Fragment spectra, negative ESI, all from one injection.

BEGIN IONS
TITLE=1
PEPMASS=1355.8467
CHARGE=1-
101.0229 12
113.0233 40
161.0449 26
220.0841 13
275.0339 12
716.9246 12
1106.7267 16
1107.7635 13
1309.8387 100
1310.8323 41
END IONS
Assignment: Best ion formula, uncertain: C67H123N2O25-. Another ion of the same compound would help confirm this. Retention time: 859 s. Collision energy 24.

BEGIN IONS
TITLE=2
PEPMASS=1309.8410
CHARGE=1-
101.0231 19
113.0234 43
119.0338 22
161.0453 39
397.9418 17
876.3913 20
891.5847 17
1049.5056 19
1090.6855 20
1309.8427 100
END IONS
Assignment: Best ion formula, uncertain: C66H121N2O23-. A better scan would help confirm this. Retention time: 860 s. Collision energy 24.

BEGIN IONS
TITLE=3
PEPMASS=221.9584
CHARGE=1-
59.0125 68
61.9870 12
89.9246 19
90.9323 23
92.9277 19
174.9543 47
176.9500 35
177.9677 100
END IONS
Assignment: Likely inorganic or metal-containing ion. Estimated probability 0.80. Retention time: 861 s. Collision energy 24.

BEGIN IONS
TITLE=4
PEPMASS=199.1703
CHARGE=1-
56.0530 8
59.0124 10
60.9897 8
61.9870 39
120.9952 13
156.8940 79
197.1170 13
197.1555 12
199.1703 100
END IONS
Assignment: Likely inorganic or metal-containing ion. Estimated probability 0.80. The spectrum may be mixed. Retention time: 862 s. Collision energy 24.

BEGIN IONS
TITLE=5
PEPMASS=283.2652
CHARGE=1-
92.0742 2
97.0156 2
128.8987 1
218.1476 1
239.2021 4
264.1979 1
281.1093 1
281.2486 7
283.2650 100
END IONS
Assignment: Composition C18H35O2-; not identified further. Possibly formed in the source. Retention time: 864 s. Collision energy 24.

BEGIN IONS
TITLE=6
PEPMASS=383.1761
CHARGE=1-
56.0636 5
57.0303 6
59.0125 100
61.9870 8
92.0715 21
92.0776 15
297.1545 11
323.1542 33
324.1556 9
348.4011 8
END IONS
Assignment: Losses from the precursor: C2H4O2 to 323.1542. No confident formula. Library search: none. Retention time: 865 s. Collision energy 24.

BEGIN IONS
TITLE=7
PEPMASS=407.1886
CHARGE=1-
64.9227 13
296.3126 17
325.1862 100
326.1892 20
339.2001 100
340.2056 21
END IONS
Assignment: Best ion formula, uncertain: C20H32NaO5S-. Another ion of the same compound would help confirm this. Retention time: 865 s. Collision energy 24.

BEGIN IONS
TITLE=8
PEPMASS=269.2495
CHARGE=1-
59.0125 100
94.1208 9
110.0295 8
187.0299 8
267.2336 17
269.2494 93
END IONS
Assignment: Composition C17H33O2-; not identified further. Possibly formed in the source. The spectrum may be mixed. Retention time: 866 s. Collision energy 24.

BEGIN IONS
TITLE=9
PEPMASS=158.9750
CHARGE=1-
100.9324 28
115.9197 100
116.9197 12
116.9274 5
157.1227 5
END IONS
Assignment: Likely inorganic or metal-containing ion. Estimated probability 0.80. Retention time: 867 s. Collision energy 24.

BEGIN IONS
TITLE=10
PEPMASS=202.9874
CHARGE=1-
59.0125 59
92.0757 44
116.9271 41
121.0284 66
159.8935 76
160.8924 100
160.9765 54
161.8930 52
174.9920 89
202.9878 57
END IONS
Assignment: Likely inorganic or metal-containing ion. A better scan would help confirm this. Estimated probability 0.78. Retention time: 869 s. Collision energy 24.

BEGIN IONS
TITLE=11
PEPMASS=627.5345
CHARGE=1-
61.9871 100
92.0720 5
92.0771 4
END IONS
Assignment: Likely inorganic or metal-containing ion. Estimated probability 0.65. Retention time: 870 s. Collision energy 24.

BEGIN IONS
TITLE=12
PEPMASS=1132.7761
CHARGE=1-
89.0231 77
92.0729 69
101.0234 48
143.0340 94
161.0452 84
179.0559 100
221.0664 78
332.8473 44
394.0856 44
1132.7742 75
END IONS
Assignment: Best ion formula, uncertain: C60H110NO18-. A better scan would help confirm this. Estimated probability 0.70. Retention time: 870 s. Collision energy 24.
Peaks: 1132.7742 C60H110NO18- precursor | 221.0664 C8H13O7- | 179.0559 C6H11O6- | 161.0452 C6H9O5-
Ranked candidates for C60H111NO18 [M-H]-: CCCCCCCCC=CCCCCCCCCCCCCCC(=O)NC(COC1OC(CO)C(OC2OC(CO)C(OC3OC(CO)C(O)C(O)C3O)C(O)C2O)C(O)C1O)C(O)C=CCCCCCCCCCCCCC (0.16) | iGb3Cer d18:1/24:1, CCCCCCCCC=CCCCCCCCCCCCCCC(=O)NC(COC1OC(CO)C(OC2OC(CO)C(O)C(OC3OC(CO)C(O)C(O)C3O)C2O)C(O)C1O)C(O)C=CCCCCCCCCCCCCC (0.04) | not listed (0.80)

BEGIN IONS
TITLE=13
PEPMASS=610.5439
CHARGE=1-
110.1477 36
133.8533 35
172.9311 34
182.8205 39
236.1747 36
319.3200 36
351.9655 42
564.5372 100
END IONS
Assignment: Composition C37H72NO5-; not identified further. Much of the strong signal is not assigned to this ion. Retention time: 871 s. Collision energy 24.

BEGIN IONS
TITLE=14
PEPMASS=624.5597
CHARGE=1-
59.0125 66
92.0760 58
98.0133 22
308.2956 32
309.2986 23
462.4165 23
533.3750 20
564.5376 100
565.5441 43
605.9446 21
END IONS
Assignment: Likely the lipid Cer 36:1;O2 (C36H71NO3, [M+CH3COO]-). Retention time: 871 s. Collision energy 24.

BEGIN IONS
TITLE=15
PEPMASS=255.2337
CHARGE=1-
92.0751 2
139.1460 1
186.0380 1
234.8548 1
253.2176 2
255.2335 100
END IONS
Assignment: Best ion formula, uncertain: C16H31O2-. Possibly formed in the source. Retention time: 873 s. Collision energy 24.

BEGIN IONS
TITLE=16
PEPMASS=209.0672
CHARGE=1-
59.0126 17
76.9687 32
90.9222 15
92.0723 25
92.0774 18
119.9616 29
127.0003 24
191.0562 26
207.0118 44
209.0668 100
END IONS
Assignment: Losses from the precursor: H2O to 191.0562. No confident formula. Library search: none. Retention time: 873 s. Collision energy 24.

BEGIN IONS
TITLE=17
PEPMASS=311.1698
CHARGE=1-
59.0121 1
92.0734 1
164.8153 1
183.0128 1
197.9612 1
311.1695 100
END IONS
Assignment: C17H27O3S-; most likely C17H28O3S as [M-H]-. No structure assigned. Retention time: 874 s. Collision energy 24.

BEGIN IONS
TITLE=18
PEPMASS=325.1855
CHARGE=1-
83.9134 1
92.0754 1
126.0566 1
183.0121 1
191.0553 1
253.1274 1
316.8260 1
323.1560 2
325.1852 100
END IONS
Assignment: C18H29O3S-; most likely C18H30O3S as [M-H]-. No structure assigned. Retention time: 874 s. Collision energy 24.

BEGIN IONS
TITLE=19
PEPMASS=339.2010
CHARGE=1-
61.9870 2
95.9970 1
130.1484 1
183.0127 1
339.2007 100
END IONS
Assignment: Best ion formula, uncertain: C19H31O3S-. A better scan would help confirm this. Retention time: 875 s. Collision energy 24.

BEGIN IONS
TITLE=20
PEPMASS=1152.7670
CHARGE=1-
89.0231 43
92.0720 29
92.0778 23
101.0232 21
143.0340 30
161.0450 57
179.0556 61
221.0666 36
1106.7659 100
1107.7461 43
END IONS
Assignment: Best ion formula, uncertain: C59H110NO20-. A better scan would help confirm this. Retention time: 876 s. Collision energy 24.

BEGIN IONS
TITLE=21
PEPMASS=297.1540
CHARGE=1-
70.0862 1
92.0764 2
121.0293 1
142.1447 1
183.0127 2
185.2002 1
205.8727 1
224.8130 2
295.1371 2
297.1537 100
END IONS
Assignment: Composition C16H25O3S-; not identified further. A better scan would help confirm this. Retention time: 877 s. Collision energy 24.

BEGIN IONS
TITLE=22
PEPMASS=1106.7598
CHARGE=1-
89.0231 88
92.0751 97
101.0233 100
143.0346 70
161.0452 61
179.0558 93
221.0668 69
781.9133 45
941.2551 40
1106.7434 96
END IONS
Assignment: Best ion formula, uncertain: C58H108NO18-. A better scan would help confirm this. Retention time: 879 s. Collision energy 24.

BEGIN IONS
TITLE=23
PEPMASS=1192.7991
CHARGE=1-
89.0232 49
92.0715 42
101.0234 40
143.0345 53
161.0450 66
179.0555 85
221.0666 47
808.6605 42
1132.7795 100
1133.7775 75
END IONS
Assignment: Composition C62H114NO20-; not identified further. A better scan would help confirm this. Retention time: 880 s. Collision energy 24.

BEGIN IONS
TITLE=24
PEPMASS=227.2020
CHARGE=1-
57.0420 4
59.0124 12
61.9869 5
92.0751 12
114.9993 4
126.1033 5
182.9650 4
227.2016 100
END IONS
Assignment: Composition C14H27O2-; not identified further. Possibly formed in the source. Retention time: 880 s. Collision energy 24.

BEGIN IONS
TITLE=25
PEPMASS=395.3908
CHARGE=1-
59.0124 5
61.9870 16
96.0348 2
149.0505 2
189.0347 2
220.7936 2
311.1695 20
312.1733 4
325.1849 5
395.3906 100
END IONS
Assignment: Composition C26H51O2-; not identified further. Retention time: 881 s. Collision energy 24.

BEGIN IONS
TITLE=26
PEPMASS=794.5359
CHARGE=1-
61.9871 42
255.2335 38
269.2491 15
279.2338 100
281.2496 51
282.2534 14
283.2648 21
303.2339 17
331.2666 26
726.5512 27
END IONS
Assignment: Best ion formula, uncertain: C42H78NNaO9P-. Likely class: Glycerophospholipids. Another ion of the same compound would help confirm this. Estimated probability 0.86. Retention time: 882 s. Collision energy 24.
Peaks: 303.2339 C20H31O2- | 283.2648 C18H35O2- | 281.2496 C18H33O2- | 279.2338 C18H31O2- | 269.2491 C17H33O2- | 255.2335 C16H31O2-

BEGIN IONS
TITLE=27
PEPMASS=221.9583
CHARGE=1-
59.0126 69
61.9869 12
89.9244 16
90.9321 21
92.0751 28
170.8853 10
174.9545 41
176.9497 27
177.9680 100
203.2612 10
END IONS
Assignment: Likely inorganic or metal-containing ion. Estimated probability 0.80. Retention time: 884 s. Collision energy 24.

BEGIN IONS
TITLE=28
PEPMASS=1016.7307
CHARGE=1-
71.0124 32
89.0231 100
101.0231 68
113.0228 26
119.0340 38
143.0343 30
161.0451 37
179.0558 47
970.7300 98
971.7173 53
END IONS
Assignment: Best ion formula, uncertain: C55H102NO15-. A better scan would help confirm this. Retention time: 889 s. Collision energy 24.

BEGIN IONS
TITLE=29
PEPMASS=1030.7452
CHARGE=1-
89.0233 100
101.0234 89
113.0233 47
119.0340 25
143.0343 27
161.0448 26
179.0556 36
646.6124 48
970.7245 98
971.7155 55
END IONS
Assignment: Best ion formula, uncertain: C56H104NO15-. Retention time: 889 s. Collision energy 24.

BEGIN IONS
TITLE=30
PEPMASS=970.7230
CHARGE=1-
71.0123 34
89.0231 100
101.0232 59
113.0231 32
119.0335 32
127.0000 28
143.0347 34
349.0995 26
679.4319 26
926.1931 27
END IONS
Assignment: Best ion formula, uncertain: C54H100NO13-. Retention time: 890 s. Collision energy 24.

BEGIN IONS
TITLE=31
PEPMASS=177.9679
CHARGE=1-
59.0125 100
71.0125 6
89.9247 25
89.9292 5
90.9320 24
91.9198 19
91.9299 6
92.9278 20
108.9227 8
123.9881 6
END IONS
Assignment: Likely inorganic or metal-containing ion. Estimated probability 0.80. Retention time: 892 s. Collision energy 24.

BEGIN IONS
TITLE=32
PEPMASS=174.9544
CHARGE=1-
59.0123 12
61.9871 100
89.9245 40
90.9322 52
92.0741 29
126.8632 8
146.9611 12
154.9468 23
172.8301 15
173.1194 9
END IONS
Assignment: Likely inorganic or metal-containing ion. Estimated probability 0.80. Retention time: 892 s. Collision energy 24.

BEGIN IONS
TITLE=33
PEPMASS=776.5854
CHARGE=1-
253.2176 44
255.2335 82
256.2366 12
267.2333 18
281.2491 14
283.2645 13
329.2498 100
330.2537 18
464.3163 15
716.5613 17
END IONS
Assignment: Best ion formula, uncertain: C42H83NO9P-. Estimated probability 0.82. Retention time: 895 s. Collision energy 24.
Peaks: 716.5613 C40H79NO7P- | 464.3163 C23H47NO6P- | 329.2498 C22H33O2- | 283.2645 C18H35O2- | 281.2491 C18H33O2- | 267.2333 C17H31O2- | 255.2335 C16H31O2- | 253.2176 C16H29O2-

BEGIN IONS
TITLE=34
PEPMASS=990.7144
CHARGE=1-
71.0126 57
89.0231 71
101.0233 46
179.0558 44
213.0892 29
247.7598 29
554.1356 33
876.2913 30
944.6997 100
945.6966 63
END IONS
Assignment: Best ion formula, uncertain: C53H100NO15-. A better scan would help confirm this. Retention time: 896 s. Collision energy 24.

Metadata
Species: Homo sapiens
Acquired on: Thermo Q Exactive Orbitrap
Study design: Untargeted lipidomics of three human cell types (THP1, K562 and mobilized peripheral blood CD34+ cells) at baseline, focusing on phospholipids relevant to endosomal antiviral immunity. The design compares cell types, each with three replicates, in both ionisation polarities.
Run details: genotype: IFITM3 overexpression; strain: THP1; material: cultured cells; chromatography: Reversed phase; ACQUITY UPLC HSS T3 (150 x 2.1mm,1.8um); group: THP1 Oe-IFITM3
Dataset: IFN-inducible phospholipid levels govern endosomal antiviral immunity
